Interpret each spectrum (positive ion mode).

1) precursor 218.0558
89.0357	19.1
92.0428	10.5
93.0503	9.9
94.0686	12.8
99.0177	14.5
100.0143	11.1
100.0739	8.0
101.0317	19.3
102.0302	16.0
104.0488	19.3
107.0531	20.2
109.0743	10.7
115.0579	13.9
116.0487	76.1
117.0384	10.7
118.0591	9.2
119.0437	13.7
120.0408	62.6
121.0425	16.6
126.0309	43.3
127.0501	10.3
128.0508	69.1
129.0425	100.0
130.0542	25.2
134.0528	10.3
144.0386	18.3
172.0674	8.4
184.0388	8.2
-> Unassigned. tR 315 s.

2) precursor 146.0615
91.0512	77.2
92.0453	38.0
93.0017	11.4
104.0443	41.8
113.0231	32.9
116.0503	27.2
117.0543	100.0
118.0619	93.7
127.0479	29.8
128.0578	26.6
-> Mass differences fit CH2O to 116.0503. Small ions: 116.0503 C8H6N+. tR 316 s.

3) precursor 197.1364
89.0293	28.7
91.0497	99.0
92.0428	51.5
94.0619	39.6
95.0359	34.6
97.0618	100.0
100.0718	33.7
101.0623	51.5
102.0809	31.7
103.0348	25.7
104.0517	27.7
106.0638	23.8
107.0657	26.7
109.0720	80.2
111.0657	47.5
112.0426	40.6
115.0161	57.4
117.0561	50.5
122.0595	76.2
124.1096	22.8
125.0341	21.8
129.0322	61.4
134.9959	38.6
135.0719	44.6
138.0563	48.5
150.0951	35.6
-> Not annotated. tR 318 s.

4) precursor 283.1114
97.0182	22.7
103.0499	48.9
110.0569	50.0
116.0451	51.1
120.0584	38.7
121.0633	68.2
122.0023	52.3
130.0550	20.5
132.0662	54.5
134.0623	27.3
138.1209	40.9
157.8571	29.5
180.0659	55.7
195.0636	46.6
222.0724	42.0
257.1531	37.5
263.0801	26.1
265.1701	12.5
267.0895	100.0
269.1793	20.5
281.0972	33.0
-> Small ions: 132.0662 C5H10NO3+, 103.0499 C3H7N2O2+. tR 319 s.

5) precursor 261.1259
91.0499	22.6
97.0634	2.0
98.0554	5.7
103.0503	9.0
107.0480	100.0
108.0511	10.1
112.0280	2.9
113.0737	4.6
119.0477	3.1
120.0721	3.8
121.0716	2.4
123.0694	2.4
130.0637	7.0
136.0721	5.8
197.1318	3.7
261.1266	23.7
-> Composition C14H17N2O3+; not identified further. tR 320 s.

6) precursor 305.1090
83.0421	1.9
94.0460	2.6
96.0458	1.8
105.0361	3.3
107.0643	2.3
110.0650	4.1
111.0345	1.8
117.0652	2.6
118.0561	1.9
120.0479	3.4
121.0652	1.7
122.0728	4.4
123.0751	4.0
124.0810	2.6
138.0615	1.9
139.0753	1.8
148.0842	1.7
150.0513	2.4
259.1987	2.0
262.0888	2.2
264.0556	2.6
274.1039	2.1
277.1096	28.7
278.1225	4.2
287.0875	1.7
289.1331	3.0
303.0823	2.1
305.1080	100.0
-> Small ions: 117.0652 C4H9N2O2+, 96.0458 C5H6NO+. tR 321 s.

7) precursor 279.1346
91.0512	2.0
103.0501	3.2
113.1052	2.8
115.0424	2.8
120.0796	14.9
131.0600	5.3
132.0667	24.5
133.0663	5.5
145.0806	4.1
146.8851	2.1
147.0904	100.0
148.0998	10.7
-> Likely alpha-ribazole, Cc1cc2ncn(C3OC(CO)C(O)C3O)c2cc1C (C14H18N2O4, [M+H]+). Class: Nucleoside and nucleotide analogues. Confidence 0.80. tR 330 s.
Ranked candidates for C14H18N2O4 [M+H]+: 0.80 alpha-ribazole, Cc1cc2ncn(C3OC(CO)C(O)C3O)c2cc1C; 0.20 other
Peaks: 131.0600: C8H7N2+; 132.0667: C5H10NO3+; 133.0663: C9H9O+; 148.0998: C9H12N2+•

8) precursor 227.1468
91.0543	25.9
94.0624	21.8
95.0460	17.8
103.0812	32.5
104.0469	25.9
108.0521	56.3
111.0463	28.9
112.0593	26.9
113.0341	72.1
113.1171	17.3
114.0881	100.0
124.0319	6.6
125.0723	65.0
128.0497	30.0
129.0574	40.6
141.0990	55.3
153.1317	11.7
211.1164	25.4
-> Not annotated. tR 334 s.

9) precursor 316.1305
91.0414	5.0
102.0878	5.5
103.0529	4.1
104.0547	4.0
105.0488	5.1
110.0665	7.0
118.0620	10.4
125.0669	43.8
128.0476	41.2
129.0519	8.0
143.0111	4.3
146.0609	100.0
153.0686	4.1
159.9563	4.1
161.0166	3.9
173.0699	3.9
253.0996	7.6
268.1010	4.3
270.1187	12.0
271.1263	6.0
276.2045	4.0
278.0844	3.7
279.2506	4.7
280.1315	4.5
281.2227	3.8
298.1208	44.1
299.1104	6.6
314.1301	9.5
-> C16H18N3O4+; most likely C16H17N3O4 as [M+H]+. No structure assigned. Confidence 0.85. tR 336 s.
Peaks: 118.0620: C3H8N3O2+; 146.0609: C9H8NO+; 253.0996: C15H13N2O2+ (loss of CH5NO2); 298.1208: C16H16N3O3+ (loss of H2O)

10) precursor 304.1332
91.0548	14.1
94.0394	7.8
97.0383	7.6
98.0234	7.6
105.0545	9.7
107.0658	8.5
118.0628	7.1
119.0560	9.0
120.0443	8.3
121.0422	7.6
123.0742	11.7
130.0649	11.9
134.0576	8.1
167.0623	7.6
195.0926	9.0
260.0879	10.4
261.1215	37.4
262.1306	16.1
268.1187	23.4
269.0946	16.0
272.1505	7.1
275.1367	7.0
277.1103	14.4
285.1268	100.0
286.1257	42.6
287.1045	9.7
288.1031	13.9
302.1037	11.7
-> Mass differences fit H2O + NH3 to 269.0946. Small ions: 105.0545 C4H9O3+, 98.0234 C4H4NO2+, 91.0548 C7H7+. tR 337 s.

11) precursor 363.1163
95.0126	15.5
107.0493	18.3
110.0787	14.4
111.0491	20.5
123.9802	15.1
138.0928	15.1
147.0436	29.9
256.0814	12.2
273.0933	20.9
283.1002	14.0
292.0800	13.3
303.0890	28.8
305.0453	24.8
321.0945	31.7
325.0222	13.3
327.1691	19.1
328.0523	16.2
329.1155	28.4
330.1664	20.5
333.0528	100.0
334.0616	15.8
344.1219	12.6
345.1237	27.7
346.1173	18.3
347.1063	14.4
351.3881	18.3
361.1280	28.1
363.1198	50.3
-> Small ions: 138.0928 C8H12NO+, 95.0126 C5H3O2+. tR 341 s.

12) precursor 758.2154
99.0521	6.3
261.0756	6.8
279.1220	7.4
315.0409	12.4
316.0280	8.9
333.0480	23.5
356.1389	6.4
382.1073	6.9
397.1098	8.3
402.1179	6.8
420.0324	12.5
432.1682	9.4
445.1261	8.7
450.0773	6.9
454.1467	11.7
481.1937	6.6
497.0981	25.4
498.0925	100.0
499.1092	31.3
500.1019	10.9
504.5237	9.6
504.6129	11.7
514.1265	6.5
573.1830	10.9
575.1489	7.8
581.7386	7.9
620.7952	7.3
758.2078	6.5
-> Candidate ion formulas, none certain: C32H40NO20+ (score 0.18, explains 79%). tR 343 s.

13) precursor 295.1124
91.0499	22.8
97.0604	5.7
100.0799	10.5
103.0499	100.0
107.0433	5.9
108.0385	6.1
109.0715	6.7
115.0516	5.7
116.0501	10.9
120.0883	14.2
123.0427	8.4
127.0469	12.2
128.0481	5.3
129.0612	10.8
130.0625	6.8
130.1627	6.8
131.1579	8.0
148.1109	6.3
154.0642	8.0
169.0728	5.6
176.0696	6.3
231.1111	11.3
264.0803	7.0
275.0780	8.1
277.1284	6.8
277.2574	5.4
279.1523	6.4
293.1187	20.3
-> Small ions: 116.0501 C8H6N+, 103.0499 C3H7N2O2+. tR 349 s.

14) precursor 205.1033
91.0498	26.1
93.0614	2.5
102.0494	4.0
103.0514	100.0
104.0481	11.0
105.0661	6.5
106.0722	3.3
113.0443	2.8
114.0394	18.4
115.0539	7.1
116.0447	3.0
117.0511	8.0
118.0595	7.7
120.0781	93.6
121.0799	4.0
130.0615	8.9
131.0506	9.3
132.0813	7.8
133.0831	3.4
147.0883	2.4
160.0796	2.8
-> Mass differences fit C3H9NO2 to 114.0394. tR 351 s.

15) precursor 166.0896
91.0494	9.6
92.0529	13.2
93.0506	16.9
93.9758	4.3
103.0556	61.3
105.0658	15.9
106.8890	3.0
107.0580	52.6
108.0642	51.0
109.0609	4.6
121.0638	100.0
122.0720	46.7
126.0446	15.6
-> Small ions: 103.0556 C8H7+. tR 356 s.

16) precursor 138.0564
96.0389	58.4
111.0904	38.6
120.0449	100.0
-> Tentative composition C7H8NO2+. Confidence 0.64. tR 359 s.
Peaks: 120.0449: C7H6NO+ (loss of H2O)

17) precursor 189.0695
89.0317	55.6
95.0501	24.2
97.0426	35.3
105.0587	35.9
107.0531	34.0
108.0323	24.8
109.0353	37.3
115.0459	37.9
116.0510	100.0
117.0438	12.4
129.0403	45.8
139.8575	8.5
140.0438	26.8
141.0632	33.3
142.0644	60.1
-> Small ions: 95.0501 C6H7O+. tR 360 s.

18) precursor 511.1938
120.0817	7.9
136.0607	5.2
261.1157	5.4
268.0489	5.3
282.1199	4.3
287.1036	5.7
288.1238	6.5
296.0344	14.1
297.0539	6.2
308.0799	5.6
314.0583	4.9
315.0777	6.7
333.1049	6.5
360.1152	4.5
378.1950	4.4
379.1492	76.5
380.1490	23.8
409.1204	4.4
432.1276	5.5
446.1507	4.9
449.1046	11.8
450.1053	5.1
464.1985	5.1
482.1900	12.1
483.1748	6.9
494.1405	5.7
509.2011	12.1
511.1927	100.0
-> Mass differences fit C5H8O4 to 379.1492. Small ions: 120.0817 C8H10N+. tR 361 s.

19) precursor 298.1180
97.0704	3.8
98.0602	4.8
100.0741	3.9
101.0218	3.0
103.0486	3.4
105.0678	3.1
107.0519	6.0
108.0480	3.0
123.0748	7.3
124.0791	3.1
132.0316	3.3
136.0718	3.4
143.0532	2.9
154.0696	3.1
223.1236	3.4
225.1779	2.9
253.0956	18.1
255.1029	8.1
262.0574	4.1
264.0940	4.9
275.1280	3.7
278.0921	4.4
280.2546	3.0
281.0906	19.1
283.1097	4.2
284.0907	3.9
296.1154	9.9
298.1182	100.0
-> Mass differences fit NH3 to 281.0906, CH3NO to 253.0956. tR 361 s.

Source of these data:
Sample origin: Streptomyces
Acquired on: GCT
Sample: material: bacterial culture isolated from marine sponge; setting: marine sponge-associated
Project: Streptomyces from around Sabang island
Repository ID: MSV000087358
